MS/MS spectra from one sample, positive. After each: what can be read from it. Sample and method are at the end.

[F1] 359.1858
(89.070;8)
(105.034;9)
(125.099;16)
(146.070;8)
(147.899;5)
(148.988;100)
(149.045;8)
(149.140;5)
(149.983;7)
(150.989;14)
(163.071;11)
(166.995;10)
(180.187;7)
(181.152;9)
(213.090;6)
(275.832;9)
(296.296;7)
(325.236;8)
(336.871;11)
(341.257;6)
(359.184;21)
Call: Small ions: 149.140 C5H17N4O+, 89.070 C3H9N2O+. Observed at 371 s.

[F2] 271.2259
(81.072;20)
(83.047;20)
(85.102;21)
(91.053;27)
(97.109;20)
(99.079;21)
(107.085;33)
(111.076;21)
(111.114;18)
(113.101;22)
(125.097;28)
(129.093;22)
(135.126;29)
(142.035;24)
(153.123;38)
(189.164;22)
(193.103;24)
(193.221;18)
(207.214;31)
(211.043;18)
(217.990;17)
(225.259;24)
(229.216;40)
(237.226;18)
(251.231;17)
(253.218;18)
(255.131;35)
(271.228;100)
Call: Ion formula probably C16H31O3+. A better scan would help confirm this. Much of the strong signal is not assigned to this ion. Observed at 373 s.

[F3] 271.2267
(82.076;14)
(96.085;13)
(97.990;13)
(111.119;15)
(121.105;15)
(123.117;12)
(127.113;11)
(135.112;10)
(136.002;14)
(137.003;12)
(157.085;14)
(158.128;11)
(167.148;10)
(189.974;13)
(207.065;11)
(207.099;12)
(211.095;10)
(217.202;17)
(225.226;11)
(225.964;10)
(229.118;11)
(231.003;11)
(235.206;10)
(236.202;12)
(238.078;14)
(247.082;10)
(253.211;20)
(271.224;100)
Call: Ion formula probably C16H31O3+. Much of the strong signal is not assigned to this ion. Observed at 364 s.

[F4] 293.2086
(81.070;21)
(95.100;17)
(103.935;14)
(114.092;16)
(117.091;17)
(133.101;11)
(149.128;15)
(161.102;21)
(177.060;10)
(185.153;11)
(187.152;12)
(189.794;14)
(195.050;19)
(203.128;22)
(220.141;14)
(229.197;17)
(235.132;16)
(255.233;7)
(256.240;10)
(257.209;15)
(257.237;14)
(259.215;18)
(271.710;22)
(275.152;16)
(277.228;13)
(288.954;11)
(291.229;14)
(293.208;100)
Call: Ion formula probably C16H30NaO3+. This ion alone may not settle the call. Much of the strong signal is not assigned to this ion. Observed at 367 s.

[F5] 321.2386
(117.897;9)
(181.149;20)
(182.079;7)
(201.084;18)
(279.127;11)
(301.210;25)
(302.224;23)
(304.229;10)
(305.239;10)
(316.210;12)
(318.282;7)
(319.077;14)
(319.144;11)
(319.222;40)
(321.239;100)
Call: Ion formula probably C18H34NaO3+. This ion alone may not settle the call. Observed at 374 s.

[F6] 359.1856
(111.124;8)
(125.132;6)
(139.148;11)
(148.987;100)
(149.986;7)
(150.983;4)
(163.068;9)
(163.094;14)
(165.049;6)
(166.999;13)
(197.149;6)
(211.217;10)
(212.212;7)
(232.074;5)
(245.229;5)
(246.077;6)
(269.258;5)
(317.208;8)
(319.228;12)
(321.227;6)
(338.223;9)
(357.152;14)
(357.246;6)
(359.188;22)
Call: Small ions: 139.148 C10H19+, 125.132 C9H17+. Observed at 374 s.

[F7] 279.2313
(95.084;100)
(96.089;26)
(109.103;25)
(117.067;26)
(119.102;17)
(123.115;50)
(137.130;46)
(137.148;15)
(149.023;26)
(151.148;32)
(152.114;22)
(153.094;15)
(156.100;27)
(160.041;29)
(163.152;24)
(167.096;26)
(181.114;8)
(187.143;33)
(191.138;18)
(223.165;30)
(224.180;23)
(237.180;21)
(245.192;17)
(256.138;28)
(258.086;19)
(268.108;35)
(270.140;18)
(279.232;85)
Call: Ion formula probably C18H31O2+. A better scan would help confirm this. Much of the strong signal is not assigned to this ion. Observed at 364 s.

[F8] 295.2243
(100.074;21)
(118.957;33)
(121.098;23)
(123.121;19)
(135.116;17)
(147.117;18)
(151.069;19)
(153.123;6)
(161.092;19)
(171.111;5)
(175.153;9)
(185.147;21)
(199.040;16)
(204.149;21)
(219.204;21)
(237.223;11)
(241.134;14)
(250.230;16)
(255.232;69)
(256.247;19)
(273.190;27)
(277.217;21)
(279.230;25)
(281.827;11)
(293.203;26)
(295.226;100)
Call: Ion formula probably C18H31O3+. A better scan would help confirm this. Observed at 373 s.

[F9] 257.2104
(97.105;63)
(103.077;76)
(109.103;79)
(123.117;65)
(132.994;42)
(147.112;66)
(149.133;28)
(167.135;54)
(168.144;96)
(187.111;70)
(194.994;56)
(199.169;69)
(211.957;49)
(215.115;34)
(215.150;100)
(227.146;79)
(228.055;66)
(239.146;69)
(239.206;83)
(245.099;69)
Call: Ion formula probably C15H29O3+. A better scan would help confirm this. Much of the strong signal is not assigned to this ion. Observed at 363 s.

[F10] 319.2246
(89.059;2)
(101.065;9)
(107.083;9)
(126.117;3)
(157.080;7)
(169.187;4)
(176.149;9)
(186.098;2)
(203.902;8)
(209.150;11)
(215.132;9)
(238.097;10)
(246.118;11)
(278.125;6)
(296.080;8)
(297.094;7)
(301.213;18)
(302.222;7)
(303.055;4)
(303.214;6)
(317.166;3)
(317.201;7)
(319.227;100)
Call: Ion formula probably C18H32NaO3+. This ion alone may not settle the call. Observed at 370 s.

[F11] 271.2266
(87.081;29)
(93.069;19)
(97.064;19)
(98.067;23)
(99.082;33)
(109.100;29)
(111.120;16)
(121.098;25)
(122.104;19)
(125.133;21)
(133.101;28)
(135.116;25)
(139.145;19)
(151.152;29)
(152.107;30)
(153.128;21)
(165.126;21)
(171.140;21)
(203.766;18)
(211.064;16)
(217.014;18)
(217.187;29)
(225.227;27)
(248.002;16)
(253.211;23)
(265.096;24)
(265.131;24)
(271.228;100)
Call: Ion formula probably C16H31O3+. Much of the strong signal is not assigned to this ion. Observed at 370 s.

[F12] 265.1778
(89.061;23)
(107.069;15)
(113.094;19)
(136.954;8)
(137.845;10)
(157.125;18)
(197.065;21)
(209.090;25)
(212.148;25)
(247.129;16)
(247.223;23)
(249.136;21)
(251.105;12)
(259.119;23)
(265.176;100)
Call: Ion formula probably C14H26NaO3+. This ion alone may not settle the call. Much of the strong signal is not assigned to this ion. Observed at 368 s.

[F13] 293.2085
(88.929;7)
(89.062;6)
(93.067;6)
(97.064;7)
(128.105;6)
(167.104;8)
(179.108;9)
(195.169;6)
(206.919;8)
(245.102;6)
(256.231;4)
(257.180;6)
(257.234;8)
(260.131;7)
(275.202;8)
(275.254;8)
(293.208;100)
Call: Ion formula probably C16H30NaO3+. This ion alone may not settle the call. Observed at 371 s.

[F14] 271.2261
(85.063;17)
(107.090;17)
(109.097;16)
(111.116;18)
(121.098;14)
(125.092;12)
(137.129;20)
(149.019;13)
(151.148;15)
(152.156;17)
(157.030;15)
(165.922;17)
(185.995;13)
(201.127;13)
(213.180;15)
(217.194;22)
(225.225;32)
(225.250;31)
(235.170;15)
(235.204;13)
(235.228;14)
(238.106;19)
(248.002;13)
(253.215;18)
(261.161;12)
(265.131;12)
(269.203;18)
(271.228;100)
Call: Ion formula probably C16H31O3+. Much of the strong signal is not assigned to this ion. Observed at 368 s.

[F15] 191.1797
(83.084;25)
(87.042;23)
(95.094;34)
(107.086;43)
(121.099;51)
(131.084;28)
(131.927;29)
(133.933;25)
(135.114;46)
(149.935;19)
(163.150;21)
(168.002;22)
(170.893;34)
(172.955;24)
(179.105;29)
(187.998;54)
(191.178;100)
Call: The ion is C14H23+. A better scan would help confirm this. Much of the strong signal is not assigned to this ion. Observed at 376 s.

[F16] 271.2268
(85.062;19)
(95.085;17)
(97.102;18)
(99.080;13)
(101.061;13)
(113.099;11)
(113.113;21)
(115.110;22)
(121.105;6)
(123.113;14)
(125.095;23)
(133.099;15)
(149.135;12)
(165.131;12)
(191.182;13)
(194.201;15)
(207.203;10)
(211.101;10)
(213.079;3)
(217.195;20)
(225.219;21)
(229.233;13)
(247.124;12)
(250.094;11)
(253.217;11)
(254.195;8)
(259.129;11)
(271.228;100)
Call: Ion formula probably C16H31O3+. Observed at 369 s.

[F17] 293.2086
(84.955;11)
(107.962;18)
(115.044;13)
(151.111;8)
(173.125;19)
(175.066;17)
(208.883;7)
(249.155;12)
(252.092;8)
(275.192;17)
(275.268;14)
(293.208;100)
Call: Ion formula probably C16H30NaO3+. This ion alone may not settle the call. Observed at 370 s.

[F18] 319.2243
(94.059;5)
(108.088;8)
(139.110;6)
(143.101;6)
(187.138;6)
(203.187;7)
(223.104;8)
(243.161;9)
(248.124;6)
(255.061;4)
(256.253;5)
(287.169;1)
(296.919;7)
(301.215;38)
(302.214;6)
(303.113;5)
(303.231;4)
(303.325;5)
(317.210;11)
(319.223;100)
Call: Ion formula probably C18H32NaO3+. This ion alone may not settle the call. Observed at 369 s.

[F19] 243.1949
(85.100;27) = C6H13+
(95.084;22) = C7H11+
(97.099;15)
(107.087;23)
(108.088;18)
(109.101;65) = C8H13+
(110.104;20)
(137.096;19)
(137.131;23) = C10H17+
(163.005;6)
(165.164;40) = C12H21+
(166.167;24)
(183.173;100) = C12H23O+
(184.179;35)
(189.157;15)
(200.141;19)
(202.949;8)
(204.013;19)
(224.895;14)
Call: Ion formula probably C14H27O3+. (p = 0.75). Observed at 366 s.

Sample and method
Species named by the depositors: Homo sapiens
MS platform: maXis
Material: personal beauty product
Method: UPLC-Q-TOF maXis positive mode
Study: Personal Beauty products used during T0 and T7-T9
